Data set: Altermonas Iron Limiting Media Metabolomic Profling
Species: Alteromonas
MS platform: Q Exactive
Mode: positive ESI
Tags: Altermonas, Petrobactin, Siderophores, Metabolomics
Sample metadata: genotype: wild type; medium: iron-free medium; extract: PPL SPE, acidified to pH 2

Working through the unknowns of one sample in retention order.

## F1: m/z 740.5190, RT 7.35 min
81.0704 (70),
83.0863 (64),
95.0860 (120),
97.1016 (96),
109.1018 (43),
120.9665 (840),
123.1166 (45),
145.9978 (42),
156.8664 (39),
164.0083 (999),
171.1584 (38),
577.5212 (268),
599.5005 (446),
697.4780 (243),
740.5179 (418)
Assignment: Likely formula C39H76NO8P ([M+Na]+, ion C39H76NNaO8P+). Class: Glycerophospholipids. Confidence 0.88.
Peaks:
  m/z 740.5179 C39H76NNaO8P+ precursor
  m/z 697.4780 C37H71NaO8P+ (C2H5N lost)
  m/z 599.5005 C37H68NaO4+
  m/z 577.5212 C37H69O4+
  m/z 164.0083 C2H8NNaO4P+
  m/z 145.9978 C2H6NNaO3P+
  m/z 123.1166 C9H15+
  m/z 109.1018 C8H13+
  m/z 97.1016 C7H13+
  m/z 95.0860 C7H11+
  m/z 83.0863 C6H11+
  m/z 81.0704 C6H9+

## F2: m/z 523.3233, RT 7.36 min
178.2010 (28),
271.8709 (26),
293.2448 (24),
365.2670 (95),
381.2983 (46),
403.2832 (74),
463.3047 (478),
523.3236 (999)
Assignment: Likely formula C27H48O8 ([M+Na]+, ion C27H48NaO8+). Confidence 0.98.
Candidates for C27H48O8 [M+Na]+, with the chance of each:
  2,3-diacetyloxypropyl 12-acetyloxyoctadecanoate, CCCCCCC(CCCCCCCCCCC(=O)OCC(COC(C)=O)OC(C)=O)OC(C)=O 30%
  1,3-diacetyloxypropan-2-yl 12-acetyloxyoctadecanoate, CCCCCCC(CCCCCCCCCCC(=O)OC(COC(C)=O)COC(C)=O)OC(C)=O 13%
  CCCCCCCC(CCCCCCCCCC(=O)OCC(COC(C)=O)OC(C)=O)OC(C)=O 10%
  2,3-diacetyloxypropyl 10-acetyloxyoctadecanoate, CCCCCCCCC(CCCCCCCCC(=O)OCC(COC(C)=O)OC(C)=O)OC(C)=O 5%
  2,3-diacetyloxypropyl 3-acetyloxyoctadecanoate, CCCCCCCCCCCCCCCC(CC(=O)OCC(COC(C)=O)OC(C)=O)OC(C)=O 4%
  something else 38%
Peaks:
  m/z 523.3236 C27H48NaO8+ precursor
  m/z 463.3047 C25H44NaO6+ (C2H4O2 lost)
  m/z 381.2983 C21H42NaO4+
  m/z 365.2670 C20H38NaO4+
  m/z 293.2448 C17H34NaO2+

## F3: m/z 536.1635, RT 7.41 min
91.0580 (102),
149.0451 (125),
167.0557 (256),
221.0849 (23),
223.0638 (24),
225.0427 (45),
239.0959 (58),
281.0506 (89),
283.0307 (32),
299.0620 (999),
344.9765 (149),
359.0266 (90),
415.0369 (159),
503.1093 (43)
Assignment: Likely siloxane background ion. Confidence 0.95.

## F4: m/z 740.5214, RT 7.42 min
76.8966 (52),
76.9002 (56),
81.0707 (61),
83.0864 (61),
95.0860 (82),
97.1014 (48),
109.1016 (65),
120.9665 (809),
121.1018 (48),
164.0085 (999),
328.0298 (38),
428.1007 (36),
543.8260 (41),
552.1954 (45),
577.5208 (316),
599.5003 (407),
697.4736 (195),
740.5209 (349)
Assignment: Likely formula C39H76NO8P ([M+Na]+, ion C39H76NNaO8P+). Class: Glycerophospholipids. Confidence 0.88.
Peaks:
  m/z 740.5209 C39H76NNaO8P+ precursor
  m/z 599.5003 C37H68NaO4+
  m/z 577.5208 C37H69O4+
  m/z 164.0085 C2H8NNaO4P+
  m/z 121.1018 C9H13+
  m/z 109.1016 C8H13+
  m/z 97.1014 C7H13+
  m/z 95.0860 C7H11+
  m/z 83.0864 C6H11+
  m/z 81.0707 C6H9+

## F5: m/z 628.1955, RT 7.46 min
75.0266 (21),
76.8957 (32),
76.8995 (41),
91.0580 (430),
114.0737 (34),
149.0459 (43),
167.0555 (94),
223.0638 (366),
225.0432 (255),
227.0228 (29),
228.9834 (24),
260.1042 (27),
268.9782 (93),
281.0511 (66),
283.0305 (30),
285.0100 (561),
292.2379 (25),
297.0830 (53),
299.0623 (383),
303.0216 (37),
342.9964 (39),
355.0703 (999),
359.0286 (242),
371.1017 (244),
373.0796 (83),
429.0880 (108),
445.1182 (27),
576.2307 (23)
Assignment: Likely siloxane background ion. Confidence 0.95.

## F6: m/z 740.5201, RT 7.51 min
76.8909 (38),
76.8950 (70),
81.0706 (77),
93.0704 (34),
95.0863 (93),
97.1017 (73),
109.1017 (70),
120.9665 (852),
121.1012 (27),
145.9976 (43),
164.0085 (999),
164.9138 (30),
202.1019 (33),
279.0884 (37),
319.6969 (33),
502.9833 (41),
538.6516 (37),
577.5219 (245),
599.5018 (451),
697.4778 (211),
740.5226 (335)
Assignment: Likely formula C39H76NO8P ([M+Na]+, ion C39H76NNaO8P+). Class: Glycerophospholipids. Confidence 0.87.
Peaks:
  m/z 740.5226 C39H76NNaO8P+ precursor
  m/z 697.4778 C37H71NaO8P+ (C2H5N lost)
  m/z 599.5018 C37H68NaO4+
  m/z 577.5219 C37H69O4+
  m/z 164.0085 C2H8NNaO4P+
  m/z 145.9976 C2H6NNaO3P+
  m/z 109.1017 C8H13+
  m/z 97.1017 C7H13+
  m/z 95.0863 C7H11+
  m/z 81.0706 C6H9+

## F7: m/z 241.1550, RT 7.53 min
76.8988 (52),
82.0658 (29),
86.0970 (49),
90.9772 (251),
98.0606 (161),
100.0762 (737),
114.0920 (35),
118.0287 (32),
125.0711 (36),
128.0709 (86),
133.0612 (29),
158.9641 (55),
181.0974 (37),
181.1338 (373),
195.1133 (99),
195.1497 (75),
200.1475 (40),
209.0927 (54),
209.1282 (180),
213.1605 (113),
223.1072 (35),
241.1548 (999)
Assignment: Likely formula C12H20N2O3 ([M+H]+, ion C12H21N2O3+). Class: Carboxylic acids and derivatives. Confidence 0.84.
Candidates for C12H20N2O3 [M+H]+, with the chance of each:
  Gallaecimonamide B, COC12CCCN1C(=O)C(CC(C)C)NC2=O 21%
  Methylcordysinin A, COC1CCC2C(=O)NC(CC(C)C)C(=O)N12 13%
  something else 66%
Peaks:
  m/z 241.1548 C12H21N2O3+ precursor
  m/z 213.1605 C11H21N2O2+ (CO lost)
  m/z 209.1282 C11H17N2O2+ (CH4O lost)
  m/z 195.1497 C11H19N2O+ (CH2O2 lost)
  m/z 195.1133 C10H15N2O2+ (C2H6O lost)
  m/z 181.1338 C10H17N2O+ (C2H4O2 lost)
  m/z 181.0974 C9H13N2O2+ (C3H8O lost)
  m/z 128.0709 C6H10NO2+
  m/z 125.0711 C6H9N2O+
  m/z 118.0287 C7H4NO+
  m/z 114.0920 C6H12NO+
  m/z 100.0762 C5H10NO+
  m/z 98.0606 C5H8NO+
  m/z 86.0970 C5H12N+

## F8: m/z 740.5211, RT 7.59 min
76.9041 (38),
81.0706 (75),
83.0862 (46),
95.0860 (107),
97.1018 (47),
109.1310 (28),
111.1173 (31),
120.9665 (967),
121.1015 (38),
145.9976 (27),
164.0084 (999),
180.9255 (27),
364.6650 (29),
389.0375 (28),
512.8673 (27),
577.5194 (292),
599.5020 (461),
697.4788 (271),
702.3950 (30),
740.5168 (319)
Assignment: Likely formula C39H76NO8P ([M+Na]+, ion C39H76NNaO8P+). Class: Glycerophospholipids. Confidence 0.88.
Peaks:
  m/z 740.5168 C39H76NNaO8P+ precursor
  m/z 697.4788 C37H71NaO8P+ (C2H5N lost)
  m/z 599.5020 C37H68NaO4+
  m/z 164.0084 C2H8NNaO4P+
  m/z 97.1018 C7H13+
  m/z 95.0860 C7H11+
  m/z 83.0862 C6H11+
  m/z 81.0706 C6H9+

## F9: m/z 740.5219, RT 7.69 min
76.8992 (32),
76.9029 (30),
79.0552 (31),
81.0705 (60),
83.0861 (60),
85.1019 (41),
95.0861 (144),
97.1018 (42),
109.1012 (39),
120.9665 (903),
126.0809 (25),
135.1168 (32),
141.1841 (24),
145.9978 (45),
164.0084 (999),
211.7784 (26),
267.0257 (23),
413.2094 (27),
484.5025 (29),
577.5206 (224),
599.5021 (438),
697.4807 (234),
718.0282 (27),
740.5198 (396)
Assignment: Likely formula C39H76NO8P ([M+Na]+, ion C39H76NNaO8P+). Class: Glycerophospholipids. Confidence 0.88.
Peaks:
  m/z 740.5198 C39H76NNaO8P+ precursor
  m/z 697.4807 C37H71NaO8P+ (C2H5N lost)
  m/z 599.5021 C37H68NaO4+
  m/z 164.0084 C2H8NNaO4P+
  m/z 145.9978 C2H6NNaO3P+
  m/z 97.1018 C7H13+
  m/z 95.0861 C7H11+
  m/z 85.1019 C6H13+
  m/z 83.0861 C6H11+
  m/z 81.0705 C6H9+

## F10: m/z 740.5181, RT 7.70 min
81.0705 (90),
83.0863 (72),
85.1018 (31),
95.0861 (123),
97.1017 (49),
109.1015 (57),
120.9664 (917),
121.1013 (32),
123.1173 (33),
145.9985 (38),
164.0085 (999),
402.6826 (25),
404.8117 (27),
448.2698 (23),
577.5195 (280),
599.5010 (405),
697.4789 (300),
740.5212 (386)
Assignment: Likely formula C39H76NO8P ([M+Na]+, ion C39H76NNaO8P+). Class: Glycerophospholipids. Confidence 0.88.
Peaks:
  m/z 740.5212 C39H76NNaO8P+ precursor
  m/z 697.4789 C37H71NaO8P+ (C2H5N lost)
  m/z 599.5010 C37H68NaO4+
  m/z 164.0085 C2H8NNaO4P+
  m/z 109.1015 C8H13+
  m/z 97.1017 C7H13+
  m/z 95.0861 C7H11+
  m/z 83.0863 C6H11+
  m/z 81.0705 C6H9+

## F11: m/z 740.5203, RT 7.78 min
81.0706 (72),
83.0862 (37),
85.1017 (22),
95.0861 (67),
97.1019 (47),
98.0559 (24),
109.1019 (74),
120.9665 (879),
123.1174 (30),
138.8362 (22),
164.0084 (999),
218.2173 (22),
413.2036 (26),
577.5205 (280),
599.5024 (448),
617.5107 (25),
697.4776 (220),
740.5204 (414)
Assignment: Likely formula C39H76NO8P ([M+Na]+, ion C39H76NNaO8P+). Class: Glycerophospholipids. Confidence 0.88.
Peaks:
  m/z 740.5204 C39H76NNaO8P+ precursor
  m/z 697.4776 C37H71NaO8P+ (C2H5N lost)
  m/z 599.5024 C37H68NaO4+
  m/z 164.0084 C2H8NNaO4P+
  m/z 109.1019 C8H13+
  m/z 97.1019 C7H13+
  m/z 95.0861 C7H11+
  m/z 81.0706 C6H9+

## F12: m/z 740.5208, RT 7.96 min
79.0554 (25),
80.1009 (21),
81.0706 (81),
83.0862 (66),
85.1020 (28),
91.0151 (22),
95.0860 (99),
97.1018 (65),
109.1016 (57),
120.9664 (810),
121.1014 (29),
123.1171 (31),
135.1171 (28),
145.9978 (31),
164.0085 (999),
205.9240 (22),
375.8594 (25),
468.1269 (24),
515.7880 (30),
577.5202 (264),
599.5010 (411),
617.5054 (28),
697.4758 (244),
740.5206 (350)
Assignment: Likely formula C39H76NO8P ([M+Na]+, ion C39H76NNaO8P+). Class: Glycerophospholipids. Confidence 0.88.
Peaks:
  m/z 740.5206 C39H76NNaO8P+ precursor
  m/z 697.4758 C37H71NaO8P+ (C2H5N lost)
  m/z 599.5010 C37H68NaO4+
  m/z 164.0085 C2H8NNaO4P+
  m/z 109.1016 C8H13+
  m/z 97.1018 C7H13+
  m/z 95.0860 C7H11+
  m/z 83.0862 C6H11+
  m/z 81.0706 C6H9+

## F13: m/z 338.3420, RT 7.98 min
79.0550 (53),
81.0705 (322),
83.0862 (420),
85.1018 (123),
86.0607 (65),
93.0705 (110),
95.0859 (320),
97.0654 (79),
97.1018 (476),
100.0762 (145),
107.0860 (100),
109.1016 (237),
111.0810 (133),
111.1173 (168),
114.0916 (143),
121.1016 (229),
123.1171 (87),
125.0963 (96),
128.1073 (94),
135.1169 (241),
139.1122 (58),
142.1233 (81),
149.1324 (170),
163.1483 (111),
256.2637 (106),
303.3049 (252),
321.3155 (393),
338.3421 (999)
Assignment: Likely formula C22H43NO ([M+H]+, ion C22H44NO+). Class: Fatty Acyls. Confidence 0.97.
Peaks:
  m/z 338.3421 C22H44NO+ precursor
  m/z 321.3155 C22H41O+ (NH3 lost)
  m/z 303.3049 C22H39+ (H2O + NH3 lost)
  m/z 256.2637 C16H34NO+ (C6H10 lost)
  m/z 163.1483 C12H19+
  m/z 149.1324 C11H17+
  m/z 142.1233 C8H16NO+
  m/z 139.1122 C9H15O+
  m/z 135.1169 C10H15+
  m/z 128.1073 C7H14NO+
  m/z 125.0963 C8H13O+
  m/z 123.1171 C9H15+
  m/z 121.1016 C9H13+
  m/z 114.0916 C6H12NO+
  m/z 111.1173 C8H15+
  m/z 111.0810 C7H11O+
  m/z 109.1016 C8H13+
  m/z 107.0860 C8H11+
  m/z 100.0762 C5H10NO+
  m/z 97.1018 C7H13+
  m/z 97.0654 C6H9O+
  m/z 95.0859 C7H11+
  m/z 93.0705 C7H9+
  m/z 86.0607 C4H8NO+
  m/z 85.1018 C6H13+
  m/z 83.0862 C6H11+
  m/z 81.0705 C6H9+
  m/z 79.0550 C6H7+

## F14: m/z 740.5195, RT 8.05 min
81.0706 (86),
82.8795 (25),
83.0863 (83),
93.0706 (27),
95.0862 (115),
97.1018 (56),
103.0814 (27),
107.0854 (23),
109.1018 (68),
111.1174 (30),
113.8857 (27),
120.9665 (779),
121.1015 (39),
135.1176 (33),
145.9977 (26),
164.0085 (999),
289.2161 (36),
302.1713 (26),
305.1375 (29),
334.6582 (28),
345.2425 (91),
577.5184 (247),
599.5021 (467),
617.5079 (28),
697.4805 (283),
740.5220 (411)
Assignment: Likely formula C39H76NO8P ([M+Na]+, ion C39H76NNaO8P+). Class: Glycerophospholipids. Confidence 0.87.
Peaks:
  m/z 740.5220 C39H76NNaO8P+ precursor
  m/z 697.4805 C37H71NaO8P+ (C2H5N lost)
  m/z 599.5021 C37H68NaO4+
  m/z 345.2425 C22H33O3+
  m/z 164.0085 C2H8NNaO4P+
  m/z 109.1018 C8H13+
  m/z 97.1018 C7H13+
  m/z 95.0862 C7H11+
  m/z 83.0863 C6H11+
  m/z 81.0706 C6H9+

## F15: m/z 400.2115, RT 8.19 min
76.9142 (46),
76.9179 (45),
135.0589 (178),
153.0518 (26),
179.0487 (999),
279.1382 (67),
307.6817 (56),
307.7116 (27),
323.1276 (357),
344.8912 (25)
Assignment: Candidate ion formulas, none certain: C23H30NO5+ 0.50. If C23H30NO5+: assigned ions: 323.1276 C20H19O4+, 279.1382 C19H19O2+, 179.0487 C13H7O+. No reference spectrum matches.

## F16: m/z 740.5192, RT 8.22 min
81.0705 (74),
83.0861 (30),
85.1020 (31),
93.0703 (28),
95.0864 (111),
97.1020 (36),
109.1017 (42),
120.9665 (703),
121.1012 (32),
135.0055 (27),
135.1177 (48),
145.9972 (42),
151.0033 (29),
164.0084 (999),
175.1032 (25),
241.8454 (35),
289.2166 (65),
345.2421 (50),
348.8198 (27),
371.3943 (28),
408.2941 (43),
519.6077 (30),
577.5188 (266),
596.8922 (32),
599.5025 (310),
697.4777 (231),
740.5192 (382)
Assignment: Likely formula C39H76NO8P ([M+Na]+, ion C39H76NNaO8P+). Class: Glycerophospholipids. Confidence 0.87.
Peaks:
  m/z 740.5192 C39H76NNaO8P+ precursor
  m/z 697.4777 C37H71NaO8P+ (C2H5N lost)
  m/z 599.5025 C37H68NaO4+
  m/z 289.2166 C19H29O2+
  m/z 164.0084 C2H8NNaO4P+
  m/z 145.9972 C2H6NNaO3P+
  m/z 135.1177 C10H15+
  m/z 109.1017 C8H13+
  m/z 95.0864 C7H11+
  m/z 81.0705 C6H9+

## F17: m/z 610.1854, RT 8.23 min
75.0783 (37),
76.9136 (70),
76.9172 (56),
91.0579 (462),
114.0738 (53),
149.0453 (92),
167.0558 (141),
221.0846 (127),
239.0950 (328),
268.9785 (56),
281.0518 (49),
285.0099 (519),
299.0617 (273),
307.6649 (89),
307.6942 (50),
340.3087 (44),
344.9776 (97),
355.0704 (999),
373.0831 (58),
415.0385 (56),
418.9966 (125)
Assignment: Likely siloxane background ion. Confidence 0.95.

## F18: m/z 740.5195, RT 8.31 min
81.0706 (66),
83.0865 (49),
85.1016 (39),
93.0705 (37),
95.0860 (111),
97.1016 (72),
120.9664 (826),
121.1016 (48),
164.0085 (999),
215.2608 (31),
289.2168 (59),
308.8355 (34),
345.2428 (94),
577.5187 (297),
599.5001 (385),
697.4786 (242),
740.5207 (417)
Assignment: Likely formula C39H76NO8P ([M+Na]+, ion C39H76NNaO8P+). Class: Glycerophospholipids. Confidence 0.88.
Peaks:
  m/z 740.5207 C39H76NNaO8P+ precursor
  m/z 697.4786 C37H71NaO8P+ (C2H5N lost)
  m/z 599.5001 C37H68NaO4+
  m/z 345.2428 C22H33O3+
  m/z 289.2168 C19H29O2+
  m/z 164.0085 C2H8NNaO4P+
  m/z 121.1016 C9H13+
  m/z 97.1016 C7H13+
  m/z 95.0860 C7H11+
  m/z 83.0865 C6H11+
  m/z 81.0706 C6H9+

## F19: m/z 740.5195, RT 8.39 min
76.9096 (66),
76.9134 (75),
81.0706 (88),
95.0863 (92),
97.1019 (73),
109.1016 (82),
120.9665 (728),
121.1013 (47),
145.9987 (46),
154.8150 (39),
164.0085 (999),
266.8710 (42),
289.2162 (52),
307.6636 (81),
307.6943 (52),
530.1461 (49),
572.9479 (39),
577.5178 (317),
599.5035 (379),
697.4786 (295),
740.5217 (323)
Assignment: Likely formula C39H76NO8P ([M+Na]+, ion C39H76NNaO8P+). Class: Glycerophospholipids. Confidence 0.86.
Peaks:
  m/z 740.5217 C39H76NNaO8P+ precursor
  m/z 697.4786 C37H71NaO8P+ (C2H5N lost)
  m/z 599.5035 C37H68NaO4+
  m/z 289.2162 C19H29O2+
  m/z 164.0085 C2H8NNaO4P+
  m/z 145.9987 C2H6NNaO3P+
  m/z 121.1013 C9H13+
  m/z 109.1016 C8H13+
  m/z 97.1019 C7H13+
  m/z 95.0863 C7H11+
  m/z 81.0706 C6H9+
